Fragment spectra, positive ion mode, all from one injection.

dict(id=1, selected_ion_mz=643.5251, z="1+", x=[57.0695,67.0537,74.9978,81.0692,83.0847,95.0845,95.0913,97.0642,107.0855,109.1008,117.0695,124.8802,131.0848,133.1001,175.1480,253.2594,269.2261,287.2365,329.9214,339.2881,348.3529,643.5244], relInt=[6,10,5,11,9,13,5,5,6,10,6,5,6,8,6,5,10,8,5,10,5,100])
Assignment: Tentative composition C39H72NaO5+. tR 1051 s.
Annotated peaks: 643.5244: precursor; 339.2881: C21H39O3+; 133.1001: C10H13+; 131.0848: C10H11+; 117.0695: C9H9+; 109.1008: C8H13+; 107.0855: C8H11+; 97.0642: C6H9O+; 95.0845: C7H11+; 83.0847: C6H11+; 81.0692: C6H9+; 67.0537: C5H7+; 57.0695: C4H9+

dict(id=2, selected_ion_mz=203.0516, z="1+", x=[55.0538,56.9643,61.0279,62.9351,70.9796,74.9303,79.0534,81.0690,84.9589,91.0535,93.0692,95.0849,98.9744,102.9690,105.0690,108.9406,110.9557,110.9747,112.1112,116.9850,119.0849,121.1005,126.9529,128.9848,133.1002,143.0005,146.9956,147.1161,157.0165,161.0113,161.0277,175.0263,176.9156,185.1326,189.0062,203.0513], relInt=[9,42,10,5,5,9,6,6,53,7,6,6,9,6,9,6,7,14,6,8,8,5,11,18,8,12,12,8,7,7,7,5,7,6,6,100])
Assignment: Tentative composition C6H12NaO6+. May be an in-source fragment. Much of the strong signal is not assigned to this ion. tR 1051 s.

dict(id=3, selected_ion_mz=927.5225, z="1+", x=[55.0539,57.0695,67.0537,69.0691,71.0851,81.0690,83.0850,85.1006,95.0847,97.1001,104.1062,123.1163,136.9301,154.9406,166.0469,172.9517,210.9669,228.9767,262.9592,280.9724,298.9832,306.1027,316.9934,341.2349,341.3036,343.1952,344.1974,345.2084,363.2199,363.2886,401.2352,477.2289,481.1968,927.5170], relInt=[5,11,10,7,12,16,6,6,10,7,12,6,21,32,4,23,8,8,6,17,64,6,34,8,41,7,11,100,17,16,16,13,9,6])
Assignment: Fragments with one fitting formula: 123.1163 C9H15+, 104.1062 C5H14NO+, 97.1001 C7H13+, 95.0847 C7H11+, 85.1006 C6H13+, 83.0850 C6H11+, 81.0690 C6H9+, 71.0851 C5H11+, 69.0691 C5H9+, 67.0537 C5H7+, 57.0695 C4H9+, 55.0539 C4H7+. tR 1053 s.

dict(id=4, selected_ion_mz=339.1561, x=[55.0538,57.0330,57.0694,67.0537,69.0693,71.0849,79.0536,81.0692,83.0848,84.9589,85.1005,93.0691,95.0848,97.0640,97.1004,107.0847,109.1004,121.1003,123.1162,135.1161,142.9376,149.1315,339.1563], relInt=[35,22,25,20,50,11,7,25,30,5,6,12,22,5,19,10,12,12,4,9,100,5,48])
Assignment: Fragments with one fitting formula: 135.1161 C10H15+, 121.1003 C9H13+, 109.1004 C8H13+, 107.0847 C8H11+, 97.1004 C7H13+, 97.0640 C6H9O+, 95.0848 C7H11+, 93.0691 C7H9+, 85.1005 C6H13+, 83.0848 C6H11+, 81.0692 C6H9+, 79.0536 C6H7+, 71.0849 C5H11+, 69.0693 C5H9+, 67.0537 C5H7+, 57.0694 C4H9+, 57.0330 C3H5O+, 55.0538 C4H7+. tR 1054 s.

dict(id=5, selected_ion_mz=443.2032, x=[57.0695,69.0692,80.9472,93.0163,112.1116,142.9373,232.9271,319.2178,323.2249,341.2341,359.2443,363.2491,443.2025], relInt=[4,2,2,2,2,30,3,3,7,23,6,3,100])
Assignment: Fragments with one fitting formula: 112.1116 C7H14N+, 69.0692 C5H9+, 57.0695 C4H9+. tR 1054 s.

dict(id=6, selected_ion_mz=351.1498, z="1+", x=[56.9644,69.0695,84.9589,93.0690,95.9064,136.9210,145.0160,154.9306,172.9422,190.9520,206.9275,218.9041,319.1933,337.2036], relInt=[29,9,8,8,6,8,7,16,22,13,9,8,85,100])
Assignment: Fragments with one fitting formula: 93.0690 C7H9+, 69.0695 C5H9+. tR 1056 s.

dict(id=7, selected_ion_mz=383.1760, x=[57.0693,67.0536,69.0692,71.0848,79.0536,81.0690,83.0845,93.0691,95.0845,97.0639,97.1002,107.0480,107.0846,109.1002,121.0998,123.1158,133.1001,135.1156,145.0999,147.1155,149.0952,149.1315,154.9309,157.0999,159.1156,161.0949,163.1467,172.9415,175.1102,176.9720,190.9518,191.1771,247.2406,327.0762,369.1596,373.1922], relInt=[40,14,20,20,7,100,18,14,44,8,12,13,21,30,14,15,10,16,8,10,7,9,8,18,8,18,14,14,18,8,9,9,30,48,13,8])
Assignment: Fragments with one fitting formula: 163.1467 C12H19+, 159.1156 C12H15+, 157.0999 C12H13+, 149.1315 C11H17+, 149.0952 C10H13O+, 147.1155 C11H15+, 145.0999 C11H13+, 135.1156 C10H15+, 133.1001 C10H13+, 123.1158 C9H15+, 121.0998 C9H13+, 109.1002 C8H13+, 107.0846 C8H11+, 97.1002 C7H13+, 97.0639 C6H9O+, 95.0845 C7H11+, 93.0691 C7H9+, 83.0845 C6H11+, 81.0690 C6H9+, 79.0536 C6H7+, 71.0848 C5H11+, 69.0692 C5H9+, 67.0536 C5H7+, 57.0693 C4H9+. tR 1056 s.

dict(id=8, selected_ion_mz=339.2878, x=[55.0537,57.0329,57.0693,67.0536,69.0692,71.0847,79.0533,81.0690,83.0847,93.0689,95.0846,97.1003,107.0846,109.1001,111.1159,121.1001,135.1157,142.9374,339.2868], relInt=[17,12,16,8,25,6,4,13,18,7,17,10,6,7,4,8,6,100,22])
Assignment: The ion is C21H39O3+. Class: Glycerolipids. tR 1056 s.
Annotated peaks: 339.2868: precursor; 135.1157: C10H15+; 121.1001: C9H13+; 111.1159: C8H15+; 109.1001: C8H13+; 107.0846: C8H11+; 97.1003: C7H13+; 95.0846: C7H11+; 93.0689: C7H9+; 83.0847: C6H11+; 81.0690: C6H9+; 79.0533: C6H7+; 71.0847: C5H11+; 69.0692: C5H9+; 67.0536: C5H7+; 57.0693: C4H9+; 57.0329: C3H5O+; 55.0537: C4H7+

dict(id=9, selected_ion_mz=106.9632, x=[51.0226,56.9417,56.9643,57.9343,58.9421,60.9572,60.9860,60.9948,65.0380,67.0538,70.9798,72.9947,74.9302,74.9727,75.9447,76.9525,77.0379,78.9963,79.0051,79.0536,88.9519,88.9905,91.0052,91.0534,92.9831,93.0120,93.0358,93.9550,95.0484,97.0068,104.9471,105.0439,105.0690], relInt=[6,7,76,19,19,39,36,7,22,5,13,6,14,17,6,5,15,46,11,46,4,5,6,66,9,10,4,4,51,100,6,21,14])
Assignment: Mass differences fit CH2O2 to 60.9572. tR 1065 s.

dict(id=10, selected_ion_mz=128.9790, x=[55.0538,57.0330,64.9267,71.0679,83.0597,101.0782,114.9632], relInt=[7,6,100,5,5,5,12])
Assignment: No annotation. tR 1070 s.

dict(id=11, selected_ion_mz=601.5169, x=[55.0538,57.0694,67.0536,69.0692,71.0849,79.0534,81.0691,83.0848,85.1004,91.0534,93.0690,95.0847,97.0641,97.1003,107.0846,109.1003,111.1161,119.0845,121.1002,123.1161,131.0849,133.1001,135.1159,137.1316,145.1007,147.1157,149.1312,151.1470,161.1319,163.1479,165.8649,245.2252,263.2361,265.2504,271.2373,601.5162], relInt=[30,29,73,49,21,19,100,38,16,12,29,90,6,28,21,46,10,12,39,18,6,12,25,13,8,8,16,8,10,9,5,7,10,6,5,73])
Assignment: Likely formula C39H70O5 ([M+H-H2O]+, ion C39H69O4+). Class: Glycerolipids. tR 1081 s.
Annotated peaks: 601.5162: precursor; 265.2504: C18H33O+; 263.2361: C18H31O+; 245.2252: C18H29+; 161.1319: C12H17+; 151.1470: C11H19+; 149.1312: C11H17+; 147.1157: C11H15+; 145.1007: C11H13+; 137.1316: C10H17+; 135.1159: C10H15+; 133.1001: C10H13+; 131.0849: C10H11+; 123.1161: C9H15+; 121.1002: C9H13+; 119.0845: C9H11+; 111.1161: C8H15+; 109.1003: C8H13+; 107.0846: C8H11+; 97.1003: C7H13+; 97.0641: C6H9O+; 95.0847: C7H11+; 93.0690: C7H9+; 91.0534: C7H7+; 85.1004: C6H13+; 83.0848: C6H11+; 81.0691: C6H9+; 79.0534: C6H7+; 71.0849: C5H11+; 69.0692: C5H9+; 67.0536: C5H7+; 57.0694: C4H9+; 55.0538: C4H7+

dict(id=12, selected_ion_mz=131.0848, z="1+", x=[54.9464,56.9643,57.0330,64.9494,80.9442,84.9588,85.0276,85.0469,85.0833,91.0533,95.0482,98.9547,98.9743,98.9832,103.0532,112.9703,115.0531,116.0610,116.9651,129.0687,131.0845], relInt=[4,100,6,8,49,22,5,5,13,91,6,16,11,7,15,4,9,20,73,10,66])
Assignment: The ion is C10H11+. May be an in-source fragment. tR 1092 s.

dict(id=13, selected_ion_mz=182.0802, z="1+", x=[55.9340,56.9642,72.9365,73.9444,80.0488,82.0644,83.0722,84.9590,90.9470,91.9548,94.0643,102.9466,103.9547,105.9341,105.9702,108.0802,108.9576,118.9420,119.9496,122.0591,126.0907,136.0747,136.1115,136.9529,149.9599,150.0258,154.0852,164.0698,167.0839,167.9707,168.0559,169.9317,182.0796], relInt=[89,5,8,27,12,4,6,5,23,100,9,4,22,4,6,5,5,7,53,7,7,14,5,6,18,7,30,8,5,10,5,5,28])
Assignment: Tentative composition C9H12NO3+. This spectrum alone may not be enough to confirm it. Much of the strong signal is not assigned to this ion. tR 1099 s.

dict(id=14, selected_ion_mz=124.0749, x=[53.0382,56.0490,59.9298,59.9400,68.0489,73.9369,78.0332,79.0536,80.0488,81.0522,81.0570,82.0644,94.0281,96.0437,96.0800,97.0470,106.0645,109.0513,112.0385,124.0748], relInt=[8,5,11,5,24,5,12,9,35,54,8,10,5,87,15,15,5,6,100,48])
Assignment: Likely formula C7H9NO ([M+H]+, ion C7H10NO+). tR 1099 s.

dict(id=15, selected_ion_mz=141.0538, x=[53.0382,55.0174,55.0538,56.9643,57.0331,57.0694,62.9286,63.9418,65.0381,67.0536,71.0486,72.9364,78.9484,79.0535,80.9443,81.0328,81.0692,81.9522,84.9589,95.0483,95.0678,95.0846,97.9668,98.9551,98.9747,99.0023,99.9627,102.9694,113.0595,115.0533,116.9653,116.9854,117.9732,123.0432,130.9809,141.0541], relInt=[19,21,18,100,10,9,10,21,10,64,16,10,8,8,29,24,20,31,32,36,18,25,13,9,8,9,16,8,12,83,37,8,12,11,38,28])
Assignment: Mass differences fit CH2O2 to 95.0483, C2H4O2 to 81.0328, C2H2O3 to 67.0536, C3H2O3 to 55.0538. Fragments with one fitting formula: 123.0432 C7H7O2+, 113.0595 C6H9O2+, 95.0483 C6H7O+, 81.0692 C6H9+, 81.0328 C5H5O+, 79.0535 C6H7+, 71.0486 C4H7O+, 67.0536 C5H7+, 65.0381 C5H5+, 57.0331 C3H5O+, 55.0538 C4H7+, 55.0174 C3H3O+, 53.0382 C4H5+. tR 1099 s.

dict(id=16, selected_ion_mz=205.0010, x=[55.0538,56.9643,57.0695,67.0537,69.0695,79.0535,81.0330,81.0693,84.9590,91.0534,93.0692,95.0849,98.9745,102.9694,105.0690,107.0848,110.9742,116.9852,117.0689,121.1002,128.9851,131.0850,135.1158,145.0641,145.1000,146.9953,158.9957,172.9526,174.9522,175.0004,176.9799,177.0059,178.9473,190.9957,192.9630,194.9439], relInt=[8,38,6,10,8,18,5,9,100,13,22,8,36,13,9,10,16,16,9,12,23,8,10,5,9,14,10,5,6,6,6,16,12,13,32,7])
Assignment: Likely calcium adduct ion: CaC5H9O6+. tR 1107 s.

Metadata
Instrument: Orbitrap Fusion Lumos
Run type: blank
Method: C18 HSS T3, positive mode
Project: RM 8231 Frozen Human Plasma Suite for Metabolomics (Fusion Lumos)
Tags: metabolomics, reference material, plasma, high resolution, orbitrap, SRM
